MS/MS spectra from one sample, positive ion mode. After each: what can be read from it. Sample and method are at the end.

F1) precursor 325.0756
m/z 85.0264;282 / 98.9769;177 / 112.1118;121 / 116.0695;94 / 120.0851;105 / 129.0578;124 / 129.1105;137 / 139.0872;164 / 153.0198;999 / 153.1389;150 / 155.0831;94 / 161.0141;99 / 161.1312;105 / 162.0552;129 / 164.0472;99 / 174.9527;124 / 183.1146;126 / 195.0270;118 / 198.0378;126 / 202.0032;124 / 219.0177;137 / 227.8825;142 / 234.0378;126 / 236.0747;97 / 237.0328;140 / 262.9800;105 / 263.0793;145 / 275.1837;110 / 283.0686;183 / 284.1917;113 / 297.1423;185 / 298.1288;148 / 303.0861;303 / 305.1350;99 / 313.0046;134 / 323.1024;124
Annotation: Fragments with one fitting formula: 112.1118 C7H14N+. No formula scored well. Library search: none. Eluted at 172 s.

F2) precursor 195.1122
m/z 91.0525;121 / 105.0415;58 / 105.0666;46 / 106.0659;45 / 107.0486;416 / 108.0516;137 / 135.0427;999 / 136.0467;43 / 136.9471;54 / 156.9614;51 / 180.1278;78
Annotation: Composition C10H15N2O2+; not identified further. A better scan would help confirm this. Eluted at 325 s.

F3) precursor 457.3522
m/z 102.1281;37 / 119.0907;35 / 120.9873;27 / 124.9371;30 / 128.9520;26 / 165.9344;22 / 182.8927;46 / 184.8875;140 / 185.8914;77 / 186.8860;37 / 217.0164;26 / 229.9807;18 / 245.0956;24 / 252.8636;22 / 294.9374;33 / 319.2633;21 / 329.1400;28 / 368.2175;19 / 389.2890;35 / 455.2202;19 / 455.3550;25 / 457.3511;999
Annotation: Losses from the precursor: C5H8 to 389.2890. Fragments with one fitting formula: 102.1281 C6H16N+. No formula scored well. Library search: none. Eluted at 420 s.

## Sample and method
Instrument: maXis
Study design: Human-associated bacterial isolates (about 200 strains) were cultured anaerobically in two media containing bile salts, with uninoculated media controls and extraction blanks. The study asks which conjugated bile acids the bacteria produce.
Time: 72 h anaerobic incubation
Medium: fecal culture medium with bile salts
Strain: Propionibacterium acnes HL027PA2
Extract: methanol
Run type: medium control
Method: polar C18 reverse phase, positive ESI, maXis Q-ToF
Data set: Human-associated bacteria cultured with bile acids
